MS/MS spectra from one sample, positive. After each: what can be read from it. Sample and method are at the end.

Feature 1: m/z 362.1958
m/z 83.049, i 65, id C5H7O+; m/z 216.138, i 30, id C14H18NO+; m/z 262.143, i 53, id C15H20NO3+; m/z 362.195, i 100, id precursor
Assignment: Likely formula C20H27NO5 ([M+H]+, ion C20H28NO5+). Confidence 0.86.

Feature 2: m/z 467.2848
m/z 81.070, i 51, id C6H9+; m/z 92.028, i 34; m/z 95.086, i 83, id C7H11+; m/z 109.101, i 50, id C8H13+; m/z 269.211, i 55, id C16H29O3+; m/z 287.221, i 100, id C16H31O4+; m/z 305.231, i 45, id C16H33O5+
Assignment: Ion formula probably C22H43O10+. Confidence 0.85.
Structure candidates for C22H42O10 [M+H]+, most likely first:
42% O=C(O)C(O)CCCCCCCCCCCCC(O)COC1OC(CO)C(O)C(O)C1O
58% not listed

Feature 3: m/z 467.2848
m/z 81.070, i 39, id C6H9+; m/z 92.026, i 35, id C6H4O+•; m/z 95.086, i 49, id C7H11+; m/z 287.221, i 100, id C16H31O4+
Assignment: Likely formula C22H42O10 ([M+H]+, ion C22H43O10+). Confidence 0.81.
Structure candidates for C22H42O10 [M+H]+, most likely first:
43% O=C(O)C(O)CCCCCCCCCCCCC(O)COC1OC(CO)C(O)C(O)C1O
6% O=C(CCCCCC(CCO)OC1OC(CO)C(O)C(O)C1O)CC(O)CCCCCO (in silico)
51% not listed

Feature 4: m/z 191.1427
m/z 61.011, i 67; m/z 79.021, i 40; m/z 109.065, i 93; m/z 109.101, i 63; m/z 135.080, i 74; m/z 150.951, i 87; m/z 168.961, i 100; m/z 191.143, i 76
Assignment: Ion formula probably C13H19O+.

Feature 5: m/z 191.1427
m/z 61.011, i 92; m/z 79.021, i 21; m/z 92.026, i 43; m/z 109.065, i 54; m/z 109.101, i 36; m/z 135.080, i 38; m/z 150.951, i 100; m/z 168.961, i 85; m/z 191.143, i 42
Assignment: Ion formula probably C13H19O+. Some main peaks are unassigned, so the spectrum may be mixed.

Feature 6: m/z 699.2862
m/z 95.086, i 6, id C7H11+; m/z 97.029, i 100, id C5H5O2+; m/z 149.097, i 9, id C10H13O+; m/z 181.050, i 46, id C9H9O4+; m/z 207.137, i 18, id C13H19O2+; m/z 211.060, i 50, id C10H11O5+; m/z 249.076, i 12, id C13H13O5+; m/z 277.070, i 23, id C14H13O6+; m/z 295.082, i 36, id C14H15O7+; m/z 313.092, i 9, id C14H17O8+
Assignment: Ion formula probably C33H47O16+. Confidence 0.86.

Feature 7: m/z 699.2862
m/z 97.029, i 100, id C5H5O2+; m/z 181.050, i 46, id C9H9O4+; m/z 207.139, i 18, id C13H19O2+; m/z 211.060, i 57, id C10H11O5+; m/z 277.071, i 28, id C14H13O6+; m/z 295.081, i 30, id C14H15O7+
Assignment: Ion formula probably C33H47O16+. Confidence 0.86.

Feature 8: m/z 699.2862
m/z 97.028, i 100, id C5H5O2+; m/z 181.049, i 37, id C9H9O4+; m/z 211.059, i 39, id C10H11O5+; m/z 277.070, i 28, id C14H13O6+; m/z 295.081, i 30, id C14H15O7+
Assignment: Ion formula probably C33H47O16+. Confidence 0.86.

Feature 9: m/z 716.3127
m/z 358.259, i 8, id C19H36NO5+; m/z 362.254, i 7, id C18H36NO6+; m/z 363.258, i 3; m/z 368.171, i 35, id C18H26NO7+; m/z 369.118, i 6, id C17H21O9+; m/z 369.175, i 5; m/z 408.127, i 33, id C16H24O12+•; m/z 409.128, i 6; m/z 669.276, i 13, id C32H45O15+ (CH5NO lost); m/z 670.281, i 5; m/z 699.286, i 100, id C33H47O16+ (NH3 lost); m/z 700.290, i 34; m/z 701.294, i 8; m/z 716.313, i 29, id precursor
Assignment: Ion formula probably C33H50NO16+. This ion alone may not settle the call. Confidence 0.84.

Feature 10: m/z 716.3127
m/z 97.028, i 100, id C5H5O2+; m/z 181.049, i 33, id C9H9O4+; m/z 211.059, i 51, id C10H11O5+; m/z 295.081, i 26, id C14H15O7+
Assignment: Ion formula probably C33H50NO16+. This ion alone may not settle the call. Confidence 0.82.

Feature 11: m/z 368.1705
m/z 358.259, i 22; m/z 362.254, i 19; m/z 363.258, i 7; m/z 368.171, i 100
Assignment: Ion formula probably C18H26NO7+. This scan alone may not settle the call.

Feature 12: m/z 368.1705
m/z 70.066, i 68, id C4H8N+; m/z 116.070, i 38, id C5H10NO2+; m/z 322.164, i 97, id C17H24NO5+ (CH2O2 lost); m/z 350.160, i 100, id C18H24NO6+ (H2O lost); m/z 368.168, i 49, id precursor
Assignment: Ion formula probably C18H26NO7+. Confidence 0.73.

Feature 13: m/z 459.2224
m/z 85.029, i 39, id C4H5O2+; m/z 92.026, i 40, id C6H4O+•; m/z 109.029, i 51, id C6H5O2+; m/z 127.039, i 49, id C6H7O3+; m/z 145.050, i 100, id C6H9O4+; m/z 153.128, i 55, id C10H17O+; m/z 271.081, i 50, id C12H15O7+
Assignment: Ion formula probably C22H35O10+. Confidence 0.75.
Structure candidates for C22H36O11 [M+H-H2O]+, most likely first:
11% CC(O)(CC(=O)O)CC(=O)OCC1OC(OC2CC3C(O)CC2(C)C3(C)C)C(O)C(O)C1O
89% not listed

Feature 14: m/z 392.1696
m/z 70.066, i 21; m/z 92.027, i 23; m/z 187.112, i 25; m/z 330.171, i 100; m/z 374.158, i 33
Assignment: Ion formula probably C20H26NO7+.

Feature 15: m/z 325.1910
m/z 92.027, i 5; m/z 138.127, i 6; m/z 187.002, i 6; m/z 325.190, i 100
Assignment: Ion formula probably C20H25N2O2+.

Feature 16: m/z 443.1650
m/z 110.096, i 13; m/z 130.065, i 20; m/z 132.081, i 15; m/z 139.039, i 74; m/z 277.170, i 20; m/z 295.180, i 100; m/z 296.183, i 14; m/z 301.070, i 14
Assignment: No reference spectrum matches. No confident formula. By mass alone: 139.039 C7H7O3+, 132.081 C9H10N+, 130.065 C9H8N+, 110.096 C7H12N+.

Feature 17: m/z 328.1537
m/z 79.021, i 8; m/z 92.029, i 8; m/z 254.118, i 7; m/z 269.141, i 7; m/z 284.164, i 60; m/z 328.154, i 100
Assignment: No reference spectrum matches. Formula candidates: C19H22NO4+ 0.60. Assuming C19H22NO4+: assigned ions: 284.164 C18H22NO2+, 254.118 C16H16NO2+. Precursor loses CO2 to 284.164.

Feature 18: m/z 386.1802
m/z 85.029, i 70, id C4H5O2+; m/z 85.065, i 36, id C5H9O+; m/z 92.027, i 21; m/z 97.029, i 20, id C5H5O2+; m/z 105.033, i 19, id C7H5O+; m/z 123.044, i 100, id C7H7O2+; m/z 127.039, i 24, id C6H7O3+; m/z 145.049, i 48, id C6H9O4+
Assignment: Likely formula C18H24O8 ([M+NH4]+, ion C18H28NO8+). Confidence 0.71.
Structure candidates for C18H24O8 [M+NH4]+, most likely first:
13% CC(=CCOC(=O)c1ccccc1)COC1OC(CO)C(O)C(O)C1O
87% not listed

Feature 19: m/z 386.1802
m/z 85.029, i 59, id C4H5O2+; m/z 85.065, i 49, id C5H9O+; m/z 123.044, i 100, id C7H7O2+; m/z 145.049, i 37, id C6H9O4+
Assignment: Likely formula C18H24O8 ([M+NH4]+, ion C18H28NO8+). Class: Fatty Acyls. Confidence 0.73.
Structure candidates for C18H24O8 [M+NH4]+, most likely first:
13% CC(=CCOC(=O)c1ccccc1)COC1OC(CO)C(O)C(O)C1O
87% not listed

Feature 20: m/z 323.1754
m/z 108.081, i 35, id C7H10N+; m/z 136.112, i 5, id C9H14N+; m/z 158.060, i 8, id C10H8NO+; m/z 160.076, i 14, id C10H10NO+; m/z 184.977, i 7; m/z 186.055, i 19, id C11H8NO2+; m/z 202.087, i 15, id C12H12NO2+; m/z 216.102, i 8, id C13H14NO2+; m/z 236.107, i 4, id C16H14NO+ (C4H9NO lost); m/z 305.165, i 7, id C20H21N2O+ (H2O lost); m/z 323.176, i 100, id precursor
Assignment: [M+H]+ of C20H22N2O2; probably Quinidinone, C=CC1CN2CCC1CC2C(=O)c1ccnc2ccc(OC)cc12 or a near isomer. Confidence 0.71.
Structure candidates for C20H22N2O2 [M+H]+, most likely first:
46% Quinidinone, C=CC1CN2CCC1CC2C(=O)c1ccnc2ccc(OC)cc12
9% Mitoridine, CC=C1CN2C3CC45C(=O)C3C1CC2C4N(C)c1c(O)cccc15
3% C=CC1CC2CCN1C(C(=O)c1ccnc3ccc(OC)cc13)C2
42% not listed

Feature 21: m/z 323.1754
m/z 92.029, i 4; m/z 108.081, i 29, id C7H10N+; m/z 136.112, i 7, id C9H14N+; m/z 158.059, i 7, id C10H8NO+; m/z 160.075, i 8, id C10H10NO+; m/z 184.977, i 11; m/z 186.054, i 22, id C11H8NO2+; m/z 202.086, i 12, id C12H12NO2+; m/z 216.102, i 5, id C13H14NO2+; m/z 305.164, i 8, id C20H21N2O+ (H2O lost); m/z 323.174, i 100, id precursor
Assignment: [M+H]+ of C20H22N2O2; probably Quinidinone, C=CC1CN2CCC1CC2C(=O)c1ccnc2ccc(OC)cc12 or a near isomer. Confidence 0.71.
Structure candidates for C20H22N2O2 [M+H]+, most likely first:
46% Quinidinone, C=CC1CN2CCC1CC2C(=O)c1ccnc2ccc(OC)cc12
9% Mitoridine, CC=C1CN2C3CC45C(=O)C3C1CC2C4N(C)c1c(O)cccc15
3% C=CC1CC2CCN1C(C(=O)c1ccnc3ccc(OC)cc13)C2
42% not listed

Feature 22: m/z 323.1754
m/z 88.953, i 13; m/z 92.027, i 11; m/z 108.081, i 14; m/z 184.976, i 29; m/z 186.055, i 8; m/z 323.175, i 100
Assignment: Composition C20H23N2O2+; not identified further. This scan alone may not settle the call.

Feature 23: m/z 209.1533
m/z 79.021, i 9; m/z 84.960, i 9; m/z 92.027, i 8; m/z 109.065, i 100, id C7H9O+; m/z 109.101, i 18, id C8H13+; m/z 123.080, i 8, id C8H11O+ (C5H10O lost); m/z 134.919, i 9; m/z 135.044, i 26; m/z 135.080, i 33, id C9H11O+ (C4H10O lost); m/z 167.953, i 11; m/z 173.132, i 11, id C13H17+ (2 H2O lost); m/z 185.964, i 34; m/z 187.001, i 8; m/z 191.142, i 18, id C13H19O+ (H2O lost)
Assignment: Likely formula C13H20O2 ([M+H]+, ion C13H21O2+). Confidence 0.84.

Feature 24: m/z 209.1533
m/z 109.065, i 100, id C7H9O+; m/z 109.101, i 23, id C8H13+; m/z 123.080, i 12, id C8H11O+ (C5H10O lost); m/z 131.086, i 9, id C10H11+ (C3H10O2 lost); m/z 134.919, i 12; m/z 135.044, i 15; m/z 135.080, i 42, id C9H11O+ (C4H10O lost); m/z 167.954, i 11; m/z 173.133, i 13, id C13H17+ (2 H2O lost); m/z 185.964, i 46; m/z 191.143, i 20, id C13H19O+ (H2O lost)
Assignment: Likely formula C13H20O2 ([M+H]+, ion C13H21O2+). Confidence 0.84.

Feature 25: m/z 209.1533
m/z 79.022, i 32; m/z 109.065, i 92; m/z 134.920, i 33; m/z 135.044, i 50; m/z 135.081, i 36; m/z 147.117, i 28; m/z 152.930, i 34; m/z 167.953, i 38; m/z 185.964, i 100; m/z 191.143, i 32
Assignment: Composition C13H21O2+; not identified further. This scan alone may not settle the call. Some main peaks are unassigned, so the spectrum may be mixed.

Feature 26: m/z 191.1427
m/z 61.011, i 58; m/z 79.022, i 24; m/z 92.030, i 18; m/z 109.065, i 95, id C7H9O+ (C6H10 lost); m/z 109.101, i 68, id C8H13+ (C5H6O lost); m/z 131.086, i 34, id C10H11+ (C3H8O lost); m/z 135.080, i 77, id C9H11O+ (C4H8 lost); m/z 150.951, i 63; m/z 168.961, i 60; m/z 173.133, i 36, id C13H17+ (H2O lost); m/z 191.143, i 100, id precursor
Assignment: Ion formula probably C13H19O+. Confidence 0.70.

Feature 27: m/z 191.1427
m/z 61.011, i 36; m/z 79.021, i 19; m/z 109.065, i 44, id C7H9O+ (C6H10 lost); m/z 109.101, i 24, id C8H13+ (C5H6O lost); m/z 133.101, i 100, id C10H13+ (C3H6O lost); m/z 135.081, i 27, id C9H11O+ (C4H8 lost); m/z 137.096, i 14, id C9H13O+ (C4H6 lost); m/z 149.132, i 16, id C11H17+ (C2H2O lost); m/z 150.951, i 34; m/z 168.961, i 37; m/z 191.142, i 40, id precursor
Assignment: Ion formula probably C13H19O+. Confidence 0.70.

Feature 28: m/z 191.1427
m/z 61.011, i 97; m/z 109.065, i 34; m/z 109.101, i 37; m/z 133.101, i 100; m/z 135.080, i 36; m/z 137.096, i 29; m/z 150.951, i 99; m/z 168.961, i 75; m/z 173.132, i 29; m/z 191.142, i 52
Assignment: Ion formula probably C13H19O+.

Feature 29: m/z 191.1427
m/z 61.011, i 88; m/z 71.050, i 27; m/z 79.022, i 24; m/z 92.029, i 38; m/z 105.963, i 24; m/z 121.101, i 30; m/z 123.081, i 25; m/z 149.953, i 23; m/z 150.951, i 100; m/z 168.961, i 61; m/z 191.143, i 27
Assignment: Composition C13H19O+; not identified further. This ion alone may not settle the call. Some main peaks are unassigned, so the spectrum may be mixed.
